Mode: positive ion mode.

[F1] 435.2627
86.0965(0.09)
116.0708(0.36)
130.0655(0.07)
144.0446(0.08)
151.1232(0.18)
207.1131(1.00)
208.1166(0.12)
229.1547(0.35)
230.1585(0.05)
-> Ion formula probably C22H35N4O5+. Observed at 3.8 min.
Peak formulas, by exact mass: 229.1547: C11H21N2O3+; 207.1131: C11H15N2O2+; 151.1232: C9H15N2+; 144.0446: C9H6NO+; 130.0655: C9H8N+; 116.0708: C5H10NO2+; 86.0965: C5H12N+

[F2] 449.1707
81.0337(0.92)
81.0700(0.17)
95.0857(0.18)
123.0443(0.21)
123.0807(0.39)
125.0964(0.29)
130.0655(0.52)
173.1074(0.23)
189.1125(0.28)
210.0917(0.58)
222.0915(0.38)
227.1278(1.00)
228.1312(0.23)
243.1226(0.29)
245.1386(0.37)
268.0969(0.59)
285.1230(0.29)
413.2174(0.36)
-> Candidate ion formulas, none certain: C25H25N2O6+ 0.50. Top candidate: [M+H]+ of C25H24N2O6. Under C25H25N2O6+: assigned ions: 285.1230 C16H17N2O3+, 268.0969 C16H14NO3+, 222.0915 C15H12NO+, 210.0917 C14H12NO+, 189.1125 C9H17O4+, 173.1074 C11H13N2+, 130.0655 C9H8N+, 125.0964 C8H13O+, 123.0807 C8H11O+, 123.0443 C7H7O2+, 95.0857 C7H11+, 81.0700 C6H9+, 81.0337 C5H5O+. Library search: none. Observed at 3.8 min.

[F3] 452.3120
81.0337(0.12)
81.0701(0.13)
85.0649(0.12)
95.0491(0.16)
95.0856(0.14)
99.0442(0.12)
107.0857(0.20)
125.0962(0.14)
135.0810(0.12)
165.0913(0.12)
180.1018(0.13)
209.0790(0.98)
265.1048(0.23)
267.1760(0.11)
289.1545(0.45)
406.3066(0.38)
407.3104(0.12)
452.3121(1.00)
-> C24H42N3O5+; most likely C24H41N3O5 as [M+H]+. No structure assigned. This scan alone may not settle the call. Observed at 3.9 min.
Chance of each structure for C24H41N3O5 [M+H]+: O=C(O)CCCCCCCCCCCCCCCCC(=O)NC(Cc1cnc[nH]1)C(=O)O (in silico) (13%); other (87%)
Peak formulas, by exact mass: 452.3121: precursor; 406.3066: C23H40N3O3+ loss of CH2O2; 265.1048: C12H15N3O4+•; 209.0790: C9H11N3O3+•; 180.1018: C10H14NO2+; 165.0913: C10H13O2+; 135.0810: C9H11O+; 125.0962: C8H13O+; 107.0857: C8H11+; 99.0442: C5H7O2+; 95.0856: C7H11+; 95.0491: C6H7O+; 85.0649: C5H9O+; 81.0701: C6H9+; 81.0337: C5H5O+

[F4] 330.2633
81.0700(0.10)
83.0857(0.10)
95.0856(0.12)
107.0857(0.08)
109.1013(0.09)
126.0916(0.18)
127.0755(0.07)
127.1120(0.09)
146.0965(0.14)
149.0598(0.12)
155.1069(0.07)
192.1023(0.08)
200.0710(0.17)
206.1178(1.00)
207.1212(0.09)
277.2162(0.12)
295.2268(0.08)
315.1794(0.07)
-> Ion formula probably C18H36NO4+. This scan alone may not settle the call. Some main peaks are unassigned, so the spectrum may be mixed. Observed at 3.9 min.

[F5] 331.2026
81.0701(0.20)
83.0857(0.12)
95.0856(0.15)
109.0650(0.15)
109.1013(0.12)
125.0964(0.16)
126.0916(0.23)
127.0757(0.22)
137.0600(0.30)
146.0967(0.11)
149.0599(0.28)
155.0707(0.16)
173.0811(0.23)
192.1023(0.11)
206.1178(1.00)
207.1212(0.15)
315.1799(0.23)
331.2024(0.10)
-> By mass alone: 155.0707 C8H11O3+, 146.0967 C10H12N+, 127.0757 C7H11O2+, 126.0916 C7H12NO+, 125.0964 C8H13O+, 109.1013 C8H13+, 109.0650 C7H9O+, 95.0856 C7H11+, 83.0857 C6H11+, 81.0701 C6H9+. No confident formula. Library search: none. Observed at 4.0 min.

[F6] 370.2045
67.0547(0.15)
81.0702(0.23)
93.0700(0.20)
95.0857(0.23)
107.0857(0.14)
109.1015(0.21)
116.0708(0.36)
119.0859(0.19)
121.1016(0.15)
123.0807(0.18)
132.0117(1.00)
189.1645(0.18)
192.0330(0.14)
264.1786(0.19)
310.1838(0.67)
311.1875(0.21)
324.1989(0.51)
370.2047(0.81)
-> C19H32NO4S+; most likely C19H31NO4S as [M+H]+. No structure assigned. Observed at 4.2 min.
Peak formulas, by exact mass: 370.2047: precursor; 324.1989: C18H30NO2S+ loss of CH2O2; 310.1838: C17H28NO2S+ loss of C2H4O2; 264.1786: C16H26NS+; 192.0330: C6H10NO4S+; 189.1645: C14H21+; 132.0117: C4H6NO2S+; 123.0807: C8H11O+; 121.1016: C9H13+; 119.0859: C9H11+; 116.0708: C5H10NO2+; 109.1015: C8H13+; 107.0857: C8H11+; 95.0857: C7H11+; 93.0700: C7H9+; 81.0702: C6H9+; 67.0547: C5H7+

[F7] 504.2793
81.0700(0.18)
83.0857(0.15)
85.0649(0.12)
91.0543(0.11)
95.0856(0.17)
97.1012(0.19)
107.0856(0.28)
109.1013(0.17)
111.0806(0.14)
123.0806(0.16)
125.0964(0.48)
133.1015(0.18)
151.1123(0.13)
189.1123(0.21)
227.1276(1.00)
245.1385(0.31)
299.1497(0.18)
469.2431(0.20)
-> C24H42NO10+; most likely C24H38O10 as [M+NH4]+. No structure assigned. This scan alone may not settle the call. Observed at 4.2 min.
Peak formulas, by exact mass: 469.2431: C24H37O9+ loss of H2O + NH3; 299.1497: C15H23O6+; 245.1385: C12H21O5+; 227.1276: C12H19O4+; 189.1123: C9H17O4+; 151.1123: C10H15O+; 133.1015: C10H13+; 125.0964: C8H13O+; 123.0806: C8H11O+; 111.0806: C7H11O+; 109.1013: C8H13+; 107.0856: C8H11+; 97.1012: C7H13+; 95.0856: C7H11+; 91.0543: C7H7+; 85.0649: C5H9O+; 83.0857: C6H11+; 81.0700: C6H9+

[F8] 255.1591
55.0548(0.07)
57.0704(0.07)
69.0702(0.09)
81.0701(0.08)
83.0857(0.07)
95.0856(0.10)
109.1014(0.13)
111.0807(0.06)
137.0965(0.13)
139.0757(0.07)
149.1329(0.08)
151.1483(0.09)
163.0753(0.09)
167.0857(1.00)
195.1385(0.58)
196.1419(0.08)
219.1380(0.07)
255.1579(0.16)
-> C14H23O4+; most likely C14H22O4 as [M+H]+. No structure assigned. Observed at 4.3 min.
Peak formulas, by exact mass: 255.1579: precursor; 219.1380: C14H19O2+ loss of 2 H2O; 195.1385: C12H19O2+ loss of C2H4O2; 167.0857: C13H11+ loss of CH12O4; 151.1483: C11H19+; 149.1329: C11H17+; 139.0757: C8H11O2+; 137.0965: C9H13O+; 111.0807: C7H11O+; 109.1014: C8H13+; 95.0856: C7H11+; 83.0857: C6H11+; 81.0701: C6H9+; 69.0702: C5H9+; 57.0704: C4H9+; 55.0548: C4H7+

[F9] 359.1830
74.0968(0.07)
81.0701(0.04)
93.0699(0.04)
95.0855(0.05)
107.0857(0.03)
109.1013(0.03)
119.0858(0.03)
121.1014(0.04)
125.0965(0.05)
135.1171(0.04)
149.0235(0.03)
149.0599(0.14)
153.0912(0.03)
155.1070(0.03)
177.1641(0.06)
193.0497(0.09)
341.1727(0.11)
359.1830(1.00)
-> Ion formula probably C19H28NaO5+. Observed at 4.3 min.
Peak formulas, by exact mass: 359.1830: precursor; 341.1727: C19H26NaO4+ loss of H2O; 193.0497: C10H9O4+; 177.1641: C13H21+; 155.1070: C9H15O2+; 153.0912: C9H13O2+; 149.0599: C9H9O2+; 149.0235: C8H5O3+; 135.1171: C10H15+; 125.0965: C8H13O+; 121.1014: C9H13+; 119.0858: C9H11+; 109.1013: C8H13+; 107.0857: C8H11+; 95.0855: C7H11+; 93.0699: C7H9+; 81.0701: C6H9+

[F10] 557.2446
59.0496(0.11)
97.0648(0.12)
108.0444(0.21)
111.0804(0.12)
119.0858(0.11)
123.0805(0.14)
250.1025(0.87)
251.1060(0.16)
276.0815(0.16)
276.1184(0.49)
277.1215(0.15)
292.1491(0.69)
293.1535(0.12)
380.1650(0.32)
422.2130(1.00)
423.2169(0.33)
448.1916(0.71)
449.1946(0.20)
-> C33H34FN2O5+; most likely C33H33FN2O5 as [M+H]+. No structure assigned. Class: Pyrroles. Observed at 4.4 min.
Chance of each structure for C33H33FN2O5 [M+H]+: O-Hydroxyatorvastatin lactone, CC(C)c1c(C(=O)Nc2ccccc2O)c(-c2ccccc2)c(-c2ccc(F)cc2)n1CCC1CC(O)CC(=O)O1 (14%); P-Hydroxyatorvastatin lactone, CC(C)c1c(C(=O)Nc2ccc(O)cc2)c(-c2ccccc2)c(-c2ccc(F)cc2)n1CCC1CC(O)CC(=O)O1 (13%); CC(C)c1c(C(=O)Nc2ccc(O)cc2)c(-c2ccccc2)c(-c2ccc(F)cc2)n1CCC(O)CC=CC(=O)O (in silico) (6%); other (67%)
Peak formulas, by exact mass: 292.1491: C20H19FN+; 276.1184: C19H15FN+; 250.1025: C17H13FN+; 123.0805: C8H11O+; 111.0804: C7H11O+; 108.0444: C6H6NO+; 97.0648: C6H9O+; 59.0496: C3H7O+

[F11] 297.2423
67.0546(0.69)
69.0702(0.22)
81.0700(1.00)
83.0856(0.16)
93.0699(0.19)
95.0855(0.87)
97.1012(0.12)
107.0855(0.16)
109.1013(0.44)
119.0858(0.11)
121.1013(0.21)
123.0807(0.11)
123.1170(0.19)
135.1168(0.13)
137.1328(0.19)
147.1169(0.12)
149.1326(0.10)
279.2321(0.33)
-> A weak lead: FA 18:1;O2, C18H34O4, [M+H-H2O]+. Observed at 4.4 min.
Peak formulas, by exact mass: 279.2321: C18H31O2+ loss of H2O; 149.1326: C11H17+; 147.1169: C11H15+; 137.1328: C10H17+; 135.1168: C10H15+; 123.1170: C9H15+; 123.0807: C8H11O+; 121.1013: C9H13+; 119.0858: C9H11+; 109.1013: C8H13+; 107.0855: C8H11+; 97.1012: C7H13+; 95.0855: C7H11+; 93.0699: C7H9+; 83.0856: C6H11+; 81.0700: C6H9+; 69.0702: C5H9+; 67.0546: C5H7+

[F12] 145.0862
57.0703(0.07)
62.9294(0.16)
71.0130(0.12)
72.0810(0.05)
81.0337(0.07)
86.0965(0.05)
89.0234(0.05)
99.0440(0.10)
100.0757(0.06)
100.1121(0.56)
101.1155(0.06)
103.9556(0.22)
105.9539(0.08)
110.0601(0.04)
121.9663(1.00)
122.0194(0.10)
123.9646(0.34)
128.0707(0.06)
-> Ion formula probably C7H13O3+. The call may need more than this one scan. Some main peaks are unassigned, so the spectrum may be mixed. Observed at 4.5 min.

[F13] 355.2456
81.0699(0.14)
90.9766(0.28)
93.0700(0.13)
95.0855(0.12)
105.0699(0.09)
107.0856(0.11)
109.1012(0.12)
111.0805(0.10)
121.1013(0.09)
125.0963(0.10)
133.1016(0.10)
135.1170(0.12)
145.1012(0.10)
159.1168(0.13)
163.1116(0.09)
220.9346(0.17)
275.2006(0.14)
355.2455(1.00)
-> Ion formula probably C18H36NaO5+. Another ion of the same compound would help confirm this. Observed at 4.5 min.
Peak formulas, by exact mass: 355.2455: precursor; 163.1116: C11H15O+; 159.1168: C12H15+; 145.1012: C11H13+; 135.1170: C10H15+; 133.1016: C10H13+; 125.0963: C8H13O+; 121.1013: C9H13+; 111.0805: C7H11O+; 109.1012: C8H13+; 107.0856: C8H11+; 105.0699: C8H9+; 95.0855: C7H11+; 93.0700: C7H9+; 81.0699: C6H9+

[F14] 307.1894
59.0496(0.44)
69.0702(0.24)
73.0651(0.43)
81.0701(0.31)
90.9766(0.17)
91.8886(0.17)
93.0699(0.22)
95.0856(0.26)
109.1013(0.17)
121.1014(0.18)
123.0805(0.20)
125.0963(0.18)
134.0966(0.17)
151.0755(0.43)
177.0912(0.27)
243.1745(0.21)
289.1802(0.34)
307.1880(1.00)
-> Precursor loses H2O to 289.1802, CH2O2 + H2O to 243.1745. Candidate ion formulas, none certain: C18H27O4+ 0.89. Under C18H27O4+: main product ions: 289.1802 C18H25O3+, 243.1745 C17H23O+, 177.0912 C11H13O2+, 151.0755 C9H11O2+, 125.0963 C8H13O+, 123.0805 C8H11O+, 121.1014 C9H13+, 109.1013 C8H13+, 95.0856 C7H11+, 93.0699 C7H9+, 81.0701 C6H9+, 73.0651 C4H9O+, 69.0702 C5H9+, 59.0496 C3H7O+. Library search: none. Observed at 4.6 min.

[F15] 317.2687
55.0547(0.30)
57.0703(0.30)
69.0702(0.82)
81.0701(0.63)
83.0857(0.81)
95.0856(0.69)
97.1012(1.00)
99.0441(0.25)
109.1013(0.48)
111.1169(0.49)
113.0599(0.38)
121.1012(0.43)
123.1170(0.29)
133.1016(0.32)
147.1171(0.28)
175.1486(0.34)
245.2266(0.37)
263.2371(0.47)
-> [M+H]+ of C18H36O4; probably 9,10-Dihydroxystearic acid, CCCCCCCCC(O)C(O)CCCCCCCC(=O)O or a near isomer. Class: Fatty Acyls. Observed at 4.6 min.
Peak formulas, by exact mass: 263.2371: C18H31O+ loss of 3 H2O; 245.2266: C18H29+ loss of H8O4; 147.1171: C11H15+; 133.1016: C10H13+; 123.1170: C9H15+; 121.1012: C9H13+; 113.0599: C6H9O2+; 111.1169: C8H15+; 109.1013: C8H13+; 99.0441: C5H7O2+; 97.1012: C7H13+; 95.0856: C7H11+; 83.0857: C6H11+; 81.0701: C6H9+; 69.0702: C5H9+; 57.0703: C4H9+; 55.0547: C4H7+

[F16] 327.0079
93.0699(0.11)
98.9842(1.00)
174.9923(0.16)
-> Ion formula probably C9H19Cl3O4P+. Observed at 4.6 min.
Chance of each structure for C9H18Cl3O4P [M+H]+: Tris(2-chloropropyl) phosphate, CC(Cl)COP(=O)(OCC(C)Cl)OCC(C)Cl (37%); Tris(1-chloro-2-propyl)phosphate, CC(CCl)OP(=O)(OC(C)CCl)OC(C)CCl (17%); bis(1-chloropropan-2-yl) 2-chloropropyl phosphate, CC(Cl)COP(=O)(OC(C)CCl)OC(C)CCl (6%); 1-chloropropan-2-yl bis(2-chloropropyl) phosphate, CC(Cl)COP(=O)(OCC(C)Cl)OC(C)CCl (4%); Tris(3-chloropropyl) phosphate, O=P(OCCCCl)(OCCCCl)OCCCCl (4%); other (32%)
Peak formulas, by exact mass: 93.0699: C7H9+

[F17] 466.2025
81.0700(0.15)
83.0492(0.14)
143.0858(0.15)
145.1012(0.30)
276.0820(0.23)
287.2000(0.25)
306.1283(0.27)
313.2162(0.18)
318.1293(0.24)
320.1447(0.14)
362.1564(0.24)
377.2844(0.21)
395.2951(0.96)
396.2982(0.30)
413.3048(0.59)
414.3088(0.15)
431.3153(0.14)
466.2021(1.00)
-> C27H29FNO5+; most likely C27H28FNO5 as [M+H]+. No structure assigned. This scan alone may not settle the call. Observed at 4.7 min.
Chance of each structure: CC(C)c1c(C(=O)O)c(-c2ccccc2)c(-c2ccc(F)cc2)n1CCC1CC(O)CC(=O)O1 as [M+H]+ (7%); CC(C)n1c(CCC2CC(O)CC(=O)O2)c(-c2ccc(F)cc2)c(-c2ccccc2)c1C(=O)O as [M+H]+ (6%); CC(C)c1c2c(c(-c3ccc(F)cc3)n1CCC(O)CC(O)CC(=O)O)-c1ccccc1C2=O as [M+H]+ (in silico) (6%); CC(C)c1c(C(=O)O)c(-c2ccccc2)c(-c2ccc(F)cc2)n1CCC(O)CC(O)CC(=O)O as [M+H-H2O]+ (3%); other (78%)
Peak formulas, by exact mass: 466.2021: precursor; 362.1564: C23H21FNO2+; 320.1447: C21H19FNO+; 306.1283: C20H17FNO+; 276.0820: C18H11FNO+; 145.1012: C11H13+; 143.0858: C11H11+; 83.0492: C5H7O+; 81.0700: C6H9+

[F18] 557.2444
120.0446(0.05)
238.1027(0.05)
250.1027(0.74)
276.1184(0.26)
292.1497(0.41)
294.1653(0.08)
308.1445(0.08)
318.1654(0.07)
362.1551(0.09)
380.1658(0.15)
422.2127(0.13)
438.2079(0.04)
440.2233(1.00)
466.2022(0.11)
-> C33H34FN2O5+; most likely C33H33FN2O5 as [M+H]+. No structure assigned. Observed at 4.8 min.
Peak formulas, by exact mass: 318.1654: C22H21FN+; 294.1653: C20H21FN+; 292.1497: C20H19FN+; 276.1184: C19H15FN+; 250.1027: C17H13FN+; 238.1027: C16H13FN+; 120.0446: C7H6NO+

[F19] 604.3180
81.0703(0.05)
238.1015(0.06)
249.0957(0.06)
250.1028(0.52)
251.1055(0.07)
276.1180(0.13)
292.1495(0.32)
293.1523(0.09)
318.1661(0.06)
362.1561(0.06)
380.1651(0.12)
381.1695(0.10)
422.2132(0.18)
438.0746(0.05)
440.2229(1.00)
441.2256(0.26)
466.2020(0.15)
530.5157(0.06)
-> C35H43FN3O5+; most likely C35H39FN2O5 as [M+NH4]+. No structure assigned. Observed at 4.9 min.
Chance of each structure for C35H39FN2O5 [M+NH4]+: CCOC(=O)CC(O)CC(O)CCn1c(-c2ccc(F)cc2)c(-c2ccccc2)c(C(=O)Nc2ccccc2)c1C(C)C (13%); other (87%)
Peak formulas, by exact mass: 466.2020: C27H29FNO5+; 381.1695: C23H25O5+; 362.1561: C23H21FNO2+; 318.1661: C22H21FN+; 292.1495: C20H19FN+; 276.1180: C19H15FN+; 250.1028: C17H13FN+; 81.0703: C6H9+

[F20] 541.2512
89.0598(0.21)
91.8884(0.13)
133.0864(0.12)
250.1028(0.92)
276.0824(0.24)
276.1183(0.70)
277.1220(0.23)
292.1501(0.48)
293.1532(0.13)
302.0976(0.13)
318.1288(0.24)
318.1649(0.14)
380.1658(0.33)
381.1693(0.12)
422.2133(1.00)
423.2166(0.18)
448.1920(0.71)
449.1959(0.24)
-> [M+H]+ of C33H33FN2O4, probably atorvastatin lactone, CC(C)c1c(C(=O)Nc2ccccc2)c(-c2ccccc2)c(-c2ccc(F)cc2)n1CCC1CC(O)CC(=O)O1. Observed at 5.1 min.
Chance of each structure for C33H33FN2O4 [M+H]+: atorvastatin lactone, CC(C)c1c(C(=O)Nc2ccccc2)c(-c2ccccc2)c(-c2ccc(F)cc2)n1CCC1CC(O)CC(=O)O1 (74%); CC(C)c1c(C(=O)Nc2ccccc2)c(-c2ccccc2)c(-c2ccc(F)cc2)n1CCC(O)CC=CC(=O)O (9%); other (17%)
Peak formulas, by exact mass: 318.1649: C22H21FN+; 292.1501: C20H19FN+; 276.1183: C19H15FN+; 250.1028: C17H13FN+

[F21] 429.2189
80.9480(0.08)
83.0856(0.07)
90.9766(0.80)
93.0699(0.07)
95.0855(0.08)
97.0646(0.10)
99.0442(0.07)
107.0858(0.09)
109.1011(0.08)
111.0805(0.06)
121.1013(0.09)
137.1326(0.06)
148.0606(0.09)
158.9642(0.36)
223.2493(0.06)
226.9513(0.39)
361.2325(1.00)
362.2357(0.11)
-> By mass alone: 137.1326 C10H17+, 121.1013 C9H13+, 109.1011 C8H13+, 107.0858 C8H11+, 99.0442 C5H7O2+, 95.0855 C7H11+, 93.0699 C7H9+, 83.0856 C6H11+. No confident formula. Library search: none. Observed at 5.2 min.

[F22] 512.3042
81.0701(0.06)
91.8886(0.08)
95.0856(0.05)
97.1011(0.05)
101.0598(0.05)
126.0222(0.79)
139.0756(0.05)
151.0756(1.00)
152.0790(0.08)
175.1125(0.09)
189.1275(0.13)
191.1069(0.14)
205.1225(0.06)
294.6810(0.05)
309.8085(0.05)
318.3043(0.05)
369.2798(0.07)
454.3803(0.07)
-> C27H46NO6S+; most likely C27H45NO6S as [M+H]+. No structure assigned. Observed at 5.2 min.
Chance of each structure for C27H45NO6S [M+H]+: Cc1c(O)cc2c(c1C)OC(C)(CCCC(C)CCCC(C)CCC(=O)NCCS(=O)(=O)O)CC2 (in silico) (17%); other (83%)
Peak formulas, by exact mass: 369.2798: C25H37O2+; 205.1225: C13H17O2+; 191.1069: C12H15O2+; 189.1275: C13H17O+; 175.1125: C12H15O+; 151.0756: C9H11O2+; 139.0756: C8H11O2+; 126.0222: C2H8NO3S+; 101.0598: C5H9O2+; 97.1011: C7H13+; 95.0856: C7H11+; 81.0701: C6H9+

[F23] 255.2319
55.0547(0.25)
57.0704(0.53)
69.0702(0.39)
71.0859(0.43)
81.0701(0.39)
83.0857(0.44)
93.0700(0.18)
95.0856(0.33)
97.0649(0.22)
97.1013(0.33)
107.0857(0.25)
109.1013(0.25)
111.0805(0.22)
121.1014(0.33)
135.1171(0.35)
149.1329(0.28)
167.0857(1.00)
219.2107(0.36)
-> Ion formula C16H31O2+; adduct and structure open. Observed at 5.4 min.
Peak formulas, by exact mass: 219.2107: C16H27+ loss of 2 H2O; 135.1171: C10H15+; 121.1014: C9H13+; 111.0805: C7H11O+; 109.1013: C8H13+; 107.0857: C8H11+; 97.1013: C7H13+; 97.0649: C6H9O+; 95.0856: C7H11+; 93.0700: C7H9+; 83.0857: C6H11+; 81.0701: C6H9+; 71.0859: C5H11+; 69.0702: C5H9+; 57.0704: C4H9+; 55.0547: C4H7+

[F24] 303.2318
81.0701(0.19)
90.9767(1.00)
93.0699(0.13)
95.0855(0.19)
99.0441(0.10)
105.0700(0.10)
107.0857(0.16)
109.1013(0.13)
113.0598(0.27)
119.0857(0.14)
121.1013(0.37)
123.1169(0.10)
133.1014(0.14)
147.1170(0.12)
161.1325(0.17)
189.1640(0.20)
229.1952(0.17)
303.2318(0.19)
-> Ion formula C20H31O2+; adduct and structure open. Observed at 5.4 min.
Peak formulas, by exact mass: 303.2318: precursor; 229.1952: C17H25+ loss of C3H6O2; 189.1640: C14H21+; 161.1325: C12H17+; 147.1170: C11H15+; 133.1014: C10H13+; 123.1169: C9H15+; 121.1013: C9H13+; 119.0857: C9H11+; 113.0598: C6H9O2+; 109.1013: C8H13+; 107.0857: C8H11+; 105.0700: C8H9+; 99.0441: C5H7O2+; 95.0855: C7H11+; 93.0699: C7H9+; 81.0701: C6H9+

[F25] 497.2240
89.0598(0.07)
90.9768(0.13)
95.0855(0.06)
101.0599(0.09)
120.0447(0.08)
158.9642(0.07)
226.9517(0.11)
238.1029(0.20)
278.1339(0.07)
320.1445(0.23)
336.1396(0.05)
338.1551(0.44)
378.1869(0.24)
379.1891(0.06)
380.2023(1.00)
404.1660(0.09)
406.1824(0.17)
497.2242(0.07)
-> C31H30FN2O3+; most likely C31H29FN2O3 as [M+H]+. No structure assigned. Observed at 5.4 min.
Peak formulas, by exact mass: 497.2242: precursor; 278.1339: C19H17FN+; 238.1029: C16H13FN+; 101.0599: C5H9O2+; 95.0855: C7H11+

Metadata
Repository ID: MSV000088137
